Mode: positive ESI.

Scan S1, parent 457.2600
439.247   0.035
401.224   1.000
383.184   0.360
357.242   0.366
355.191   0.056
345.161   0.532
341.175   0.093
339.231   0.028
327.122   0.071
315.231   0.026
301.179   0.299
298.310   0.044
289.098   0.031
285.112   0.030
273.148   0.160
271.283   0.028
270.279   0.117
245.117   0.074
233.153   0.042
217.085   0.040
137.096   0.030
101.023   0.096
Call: Small ions: 101.023 C4H5O3+. Candidate ion formulas, none certain: C28H33N4O2+ (83% of fragment height). Retention 25.5 min.

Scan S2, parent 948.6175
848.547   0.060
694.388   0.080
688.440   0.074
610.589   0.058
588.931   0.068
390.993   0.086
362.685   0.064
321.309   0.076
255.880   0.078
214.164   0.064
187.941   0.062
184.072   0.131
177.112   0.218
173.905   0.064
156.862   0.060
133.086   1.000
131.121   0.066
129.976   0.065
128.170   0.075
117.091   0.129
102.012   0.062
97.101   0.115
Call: Small ions: 133.086 C6H13O3+, 97.101 C7H13+. Retention 24.8 min.

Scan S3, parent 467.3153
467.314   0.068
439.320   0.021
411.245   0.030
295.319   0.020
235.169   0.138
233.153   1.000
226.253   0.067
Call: Best ion formula, uncertain: C30H43O4+. Confidence 0.71. Retention 25.5 min.
Peaks: 233.153 C15H21O2+; 235.169 C15H23O2+; 467.314 C30H43O4+ precursor

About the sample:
Species: Homo sapiens
MS platform: LTQ Orbitrap Velos
Preparation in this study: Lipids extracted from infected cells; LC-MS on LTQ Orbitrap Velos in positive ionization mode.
Strain: 2B4
Time: 12 h post-infection
Treatment: icSARS-CoV delta ORF6 mutant infection
Method: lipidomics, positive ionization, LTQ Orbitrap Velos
Dose: MOI 5
Material: cells
Study: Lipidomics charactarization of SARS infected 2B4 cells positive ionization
Tags: proteomics
